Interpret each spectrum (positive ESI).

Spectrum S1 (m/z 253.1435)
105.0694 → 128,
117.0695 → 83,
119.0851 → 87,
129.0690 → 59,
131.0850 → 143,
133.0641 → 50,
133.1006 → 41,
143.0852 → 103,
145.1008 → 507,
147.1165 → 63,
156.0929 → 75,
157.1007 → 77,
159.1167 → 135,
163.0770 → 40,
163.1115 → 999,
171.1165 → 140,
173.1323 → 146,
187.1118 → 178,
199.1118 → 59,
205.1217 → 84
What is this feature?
Main product ions: 187.1118 C13H15O+, 173.1323 C13H17+, 171.1165 C13H15+, 163.1115 C11H15O+, 145.1008 C11H13+, 131.0850 C10H11+. Ion C14H21O4+, likely [M+H]+ of C14H20O4; structure open. Observed at 472 s.

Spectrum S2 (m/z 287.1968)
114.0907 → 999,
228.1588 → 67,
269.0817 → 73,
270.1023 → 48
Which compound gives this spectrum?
Ion C14H27N2O4+, likely [M+H]+ of C14H26N2O4; structure open. A better scan would help confirm this. Observed at 487 s.
Ranked candidates for C14H26N2O4 [M+H]+: 6-(6-acetamidohexanoylamino)hexanoic acid, CC(=O)NCCCCCC(=O)NCCCCCC(=O)O 0.37; 2-(6-acetamidohexanoylamino)-4-methylpentanoic acid, CC(=O)NCCCCCC(=O)NC(CC(C)C)C(=O)O 0.07; CC(=O)NCCCCNC(=O)CCCCCCC(=O)O (in silico) 0.04; something else 0.52

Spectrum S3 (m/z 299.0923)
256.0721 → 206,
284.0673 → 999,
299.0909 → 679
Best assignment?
Tentative composition C17H15O5+. Observed at 489 s.
Ranked candidates for C17H14O5 [M+H]+: Apigenin dimethyl ether, COc1ccc(-c2cc(=O)c3c(O)cc(OC)cc3o2)cc1 0.11; something else 0.89

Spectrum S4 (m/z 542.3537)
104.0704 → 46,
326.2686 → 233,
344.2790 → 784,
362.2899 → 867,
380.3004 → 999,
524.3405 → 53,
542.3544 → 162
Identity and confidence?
Peaks explained: 524.3405 C25H50NO10+, 344.2790 C19H38NO4+. Ion C25H52NO11+, likely [M+H]+ of C25H51NO11; structure open. Observed at 491 s.

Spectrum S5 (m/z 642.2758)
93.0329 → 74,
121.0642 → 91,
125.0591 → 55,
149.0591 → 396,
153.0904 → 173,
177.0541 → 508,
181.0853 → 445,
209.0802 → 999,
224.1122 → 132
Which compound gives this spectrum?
Fragments: 209.0802 C11H13O4+, 177.0541 C10H9O3+. Ion C30H44NO14+, likely [M+NH4]+ of C30H40O14; structure open. Observed at 500 s.

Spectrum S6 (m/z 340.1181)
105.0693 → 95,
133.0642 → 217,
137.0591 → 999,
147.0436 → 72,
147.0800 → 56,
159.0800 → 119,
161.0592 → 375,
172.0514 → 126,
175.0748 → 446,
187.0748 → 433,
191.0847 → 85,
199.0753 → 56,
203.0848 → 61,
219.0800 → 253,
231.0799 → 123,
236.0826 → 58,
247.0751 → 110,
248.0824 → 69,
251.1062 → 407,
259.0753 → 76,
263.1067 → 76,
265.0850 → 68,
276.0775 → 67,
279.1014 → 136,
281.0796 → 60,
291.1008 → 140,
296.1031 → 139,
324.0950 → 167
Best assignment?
Composition C19H18NO5+; not identified further. A better scan would help confirm this. Observed at 502 s.

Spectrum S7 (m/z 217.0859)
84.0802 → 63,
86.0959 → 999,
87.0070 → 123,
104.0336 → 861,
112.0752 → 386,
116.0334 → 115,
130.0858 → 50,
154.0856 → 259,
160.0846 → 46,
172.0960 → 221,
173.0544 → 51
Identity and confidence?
By mass alone: 154.0856 C8H12NO2+, 112.0752 C6H10NO+, 87.0070 C3H3O3+, 86.0959 C5H12N+, 84.0802 C5H10N+. Possible markers: 86.0959 (leucine or isoleucine immonium). Observed at 504 s.

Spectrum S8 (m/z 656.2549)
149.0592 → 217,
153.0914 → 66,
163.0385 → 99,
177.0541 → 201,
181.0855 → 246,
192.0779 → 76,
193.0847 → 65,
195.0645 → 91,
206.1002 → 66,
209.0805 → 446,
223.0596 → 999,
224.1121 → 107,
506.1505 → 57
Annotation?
Fragment formulas: 224.1121 C8H18NO6+, 223.0596 C11H11O5+, 209.0805 C11H13O4+, 181.0855 C10H13O3+, 177.0541 C10H9O3+, 149.0592 C9H9O2+. Tentative composition C30H42NO15+. Observed at 506 s.

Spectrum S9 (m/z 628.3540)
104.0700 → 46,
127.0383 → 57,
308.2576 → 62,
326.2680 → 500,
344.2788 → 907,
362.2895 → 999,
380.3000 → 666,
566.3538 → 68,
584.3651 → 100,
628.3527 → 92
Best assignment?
Main product ions: 380.3000 C19H42NO6+, 362.2895 C19H40NO5+, 344.2788 C19H38NO4+, 326.2680 C19H36NO3+. Tentative composition C28H54NO14+. Observed at 506 s.

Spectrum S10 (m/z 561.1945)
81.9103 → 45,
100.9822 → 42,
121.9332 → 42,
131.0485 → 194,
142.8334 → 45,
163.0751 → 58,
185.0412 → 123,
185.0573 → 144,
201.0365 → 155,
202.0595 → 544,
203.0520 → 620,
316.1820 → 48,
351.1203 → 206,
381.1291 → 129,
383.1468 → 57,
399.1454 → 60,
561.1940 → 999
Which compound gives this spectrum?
Main product ions: 381.1291 C20H22NaO6+, 203.0520 C6H12NaO6+, 201.0365 C6H10NaO6+, 185.0573 C10H10NaO2+, 185.0412 C6H10NaO5+, 131.0485 C9H7O+. [M+Na]+ of C26H34O12; a weak lead is COc1cc(C(OC2OC(CO)C(O)C(O)C2O)C(CO)Oc2ccc(C=CCO)cc2OC)ccc1O or something close to it. Observed at 506 s.
Ranked candidates for C26H34O12 [M+Na]+: COc1ccc(C(OC2OC(CO)C(O)C(O)C2O)C(CO)Oc2ccc(C=CCO)cc2OC)cc1O 0.09; COc1cc(C(OC2OC(CO)C(O)C(O)C2O)C(CO)Oc2ccc(C=CCO)cc2OC)ccc1O 0.08; something else 0.83

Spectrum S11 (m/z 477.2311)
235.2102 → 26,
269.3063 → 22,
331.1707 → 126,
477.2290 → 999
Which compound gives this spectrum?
Tentative composition C20H38NaO11+. Observed at 507 s.

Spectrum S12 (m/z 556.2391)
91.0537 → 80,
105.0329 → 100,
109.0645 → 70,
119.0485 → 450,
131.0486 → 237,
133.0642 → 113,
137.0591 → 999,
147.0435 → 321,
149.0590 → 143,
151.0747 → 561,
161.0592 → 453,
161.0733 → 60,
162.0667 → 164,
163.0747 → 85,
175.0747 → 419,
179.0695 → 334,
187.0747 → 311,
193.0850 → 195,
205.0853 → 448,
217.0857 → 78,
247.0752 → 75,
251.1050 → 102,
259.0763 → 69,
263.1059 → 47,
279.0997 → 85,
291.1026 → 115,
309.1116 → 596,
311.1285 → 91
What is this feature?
Fragments: 161.0592 C10H9O2+, 151.0747 C9H11O2+, 137.0591 C8H9O2+, 119.0485 C8H7O+. [M+NH4]+ of C26H34O12; a weak lead is COc1cc(C(OC2OC(CO)C(O)C(O)C2O)C(CO)Oc2ccc(C=CCO)cc2OC)ccc1O or something close to it. Observed at 508 s.
Ranked candidates for C26H34O12 [M+NH4]+: Citrusin A, COc1cc(C=CCO)ccc1OC(CO)C(O)c1ccc(OC2OC(CO)C(O)C(O)C2O)c(OC)c1 0.30; COc1ccc(C(OC2OC(CO)C(O)C(O)C2O)C(CO)Oc2ccc(C=CCO)cc2OC)cc1O 0.13; COc1cc(C(OC2OC(CO)C(O)C(O)C2O)C(CO)Oc2ccc(C=CCO)cc2OC)ccc1O 0.11; COc1cc(C(O)C(CO)Oc2ccc(C=CCOC3OC(CO)C(O)C(O)C3O)cc2OC)ccc1O 0.07; COc1cc(C(O)C(COC2OC(CO)C(O)C(O)C2O)Oc2ccc(C=CCO)cc2OC)ccc1O 0.07; something else 0.32

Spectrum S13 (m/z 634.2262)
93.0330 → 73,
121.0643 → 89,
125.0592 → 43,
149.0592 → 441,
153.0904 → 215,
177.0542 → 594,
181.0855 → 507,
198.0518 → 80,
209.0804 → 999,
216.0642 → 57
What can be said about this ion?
By mass alone: 153.0904 C9H13O2+, 121.0643 C8H9O+, 93.0330 C6H5O+. Observed at 509 s.

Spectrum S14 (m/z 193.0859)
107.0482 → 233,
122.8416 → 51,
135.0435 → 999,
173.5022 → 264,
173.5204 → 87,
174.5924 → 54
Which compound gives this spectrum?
Main product ions: 135.0435 C8H7O2+, 107.0482 C7H7O+. Ion C11H13O3+, likely [M+H]+ of C11H12O3; structure open. Observed at 510 s.
Ranked candidates for C11H12O3 [M+H]+: Piperonyl acetone, CC(=O)CCc1ccc2c(c1)OCO2 0.33; Helional, CC(C=O)Cc1ccc2c(c1)OCO2 0.06; something else 0.61

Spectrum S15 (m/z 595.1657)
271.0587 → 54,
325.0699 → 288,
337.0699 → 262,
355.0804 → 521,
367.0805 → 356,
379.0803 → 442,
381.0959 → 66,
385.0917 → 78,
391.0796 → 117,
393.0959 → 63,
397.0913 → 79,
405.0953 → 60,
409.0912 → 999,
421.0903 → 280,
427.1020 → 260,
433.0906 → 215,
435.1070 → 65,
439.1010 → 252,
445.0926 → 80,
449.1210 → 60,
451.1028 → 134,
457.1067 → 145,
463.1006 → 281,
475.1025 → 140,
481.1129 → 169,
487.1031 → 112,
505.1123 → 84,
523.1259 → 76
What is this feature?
Fragment formulas: 367.0805 C20H15O7+, 355.0804 C19H15O7+, 325.0699 C18H13O6+. Composition C27H31O15+; not identified further. Observed at 516 s.

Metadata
Species: Sorghum bicolor
Acquired on: Orbitrap Fusion
Study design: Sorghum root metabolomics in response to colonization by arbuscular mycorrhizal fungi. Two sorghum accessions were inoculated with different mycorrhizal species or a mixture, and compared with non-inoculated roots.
Strain: accession PI29
Method: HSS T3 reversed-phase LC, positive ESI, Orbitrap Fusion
Material: root
Project: Sorghum Root Metabolomics
Tags: Sorghum, root, plant
MassIVE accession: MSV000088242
